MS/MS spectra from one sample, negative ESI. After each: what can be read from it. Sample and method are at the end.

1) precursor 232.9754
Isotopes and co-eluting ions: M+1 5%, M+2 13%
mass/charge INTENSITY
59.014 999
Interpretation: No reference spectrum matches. Candidate ion formulas, none certain: C7H5O7S-, score 0.57. Top candidate: [M-H]- of C7H6O7S. Low-mass fragments fit 59.014 C2H3O2-. RT = 914 s Energy setting: 35.

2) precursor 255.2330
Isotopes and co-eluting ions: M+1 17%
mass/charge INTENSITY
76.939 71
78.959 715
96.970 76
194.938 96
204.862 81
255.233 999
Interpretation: Composition C16H31O2-; not identified further. RT = 916 s Energy setting: 35.

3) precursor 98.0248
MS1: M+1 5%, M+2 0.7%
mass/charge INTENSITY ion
40.019 65 C2H2N- loss of C2H2O2
41.014 579
41.998 999 CNO- loss of C3H4O
59.013 33
71.911 26
78.959 32
80.963 79
Interpretation: Ion C4H4NO2-, likely [M-H]- of C4H5NO2; structure open. RT = 914 s Energy setting: 35.
Possible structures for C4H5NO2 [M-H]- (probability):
Succinimide, O=C1CCC(=O)N1 0.38
not listed 0.62

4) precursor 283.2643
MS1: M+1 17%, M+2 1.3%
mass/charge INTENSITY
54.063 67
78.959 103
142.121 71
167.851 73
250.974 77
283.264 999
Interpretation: Composition C18H35O2-; not identified further. RT = 914 s Energy setting: 35.

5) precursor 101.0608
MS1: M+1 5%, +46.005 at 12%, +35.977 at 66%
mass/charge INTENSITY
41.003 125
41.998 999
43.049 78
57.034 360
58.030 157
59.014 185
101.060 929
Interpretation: Ion C5H9O2-, likely [M-H]- of C5H10O2; structure open. RT = 915 s Energy setting: 35.

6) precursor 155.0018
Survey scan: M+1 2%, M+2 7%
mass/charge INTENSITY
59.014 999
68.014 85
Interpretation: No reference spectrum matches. Candidate ion formulas, none certain: C3H7O5S-, score 0.65; C5H4N2O2P-, score 0.29. Top candidate: [M-H]- of C3H8O5S. Low-mass fragments fit 59.014 C2H3O2-. RT = 916 s Energy setting: 35.

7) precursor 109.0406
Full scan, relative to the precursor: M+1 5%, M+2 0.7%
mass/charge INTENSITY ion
40.019 260 C2H2N- loss of C3H3NO
41.014 483
41.998 999 CNO- loss of C4H5N
44.014 22
50.003 28
51.007 33
58.030 53
59.033 39
65.014 56 C3HN2- loss of C2H4O
65.998 46 C3NO- loss of C2H5N
66.010 86
67.030 240 C3H3N2- loss of C2H2O
68.014 113 C3H2NO- loss of C2H3N
68.025 59
68.027 29
68.033 143
82.030 44 C4H4NO- loss of HCN
83.033 38
Interpretation: Ion C5H5N2O-, likely [M-H]- of C5H6N2O; structure open. RT = 917 s Energy setting: 35.
Possible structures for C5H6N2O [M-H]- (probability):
2-methyl-4-methylidene-1H-imidazol-5-one, C=C1N=C(C)NC1=O 0.06
1-Acetylimidazole, CC(=O)n1ccnc1 0.06
2-methyl-1H-pyrimidin-6-one, Cc1nccc(=O)[nH]1 0.03
not listed 0.85

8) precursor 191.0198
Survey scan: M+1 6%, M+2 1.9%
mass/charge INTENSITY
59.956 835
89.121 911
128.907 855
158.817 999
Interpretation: Tentative composition C6H7O7-. Much of the strong signal is not assigned to this ion. RT = 922 s Energy setting: 35.

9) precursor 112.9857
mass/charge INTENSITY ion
40.019 54
41.003 58
41.014 64
41.998 463
44.014 74
44.998 27
52.019 24
57.993 26
58.030 57
68.014 32
68.996 999 CF3- loss of CO2
71.025 103
86.024 68
95.025 27
Interpretation: Ion C2F3O2-, likely [M-H]- of C2HF3O2; structure open. Class: Carboxylic acids and derivatives. A better scan would help confirm this. The spectrum may be mixed. RT = 917 s Energy setting: 35.
Possible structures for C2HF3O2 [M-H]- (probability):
Trifluoroacetic acid, O=C(O)C(F)(F)F 0.39
2,2-difluoro-2-hydroxyacetyl fluoride, O=C(F)C(O)(F)F 0.09
difluoromethyl carbonofluoridate, O=C(F)OC(F)F 0.04
not listed 0.48

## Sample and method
Organism: Homo sapiens
Acquired on: Thermo Orbitrap Fusion Lumos Tribrid
Preparation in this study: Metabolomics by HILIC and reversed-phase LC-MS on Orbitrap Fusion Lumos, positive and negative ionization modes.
Material: CAR-T cells
Method: HILIC negative mode
Treatment: rapamycin (mTOR inhibitor)
Health: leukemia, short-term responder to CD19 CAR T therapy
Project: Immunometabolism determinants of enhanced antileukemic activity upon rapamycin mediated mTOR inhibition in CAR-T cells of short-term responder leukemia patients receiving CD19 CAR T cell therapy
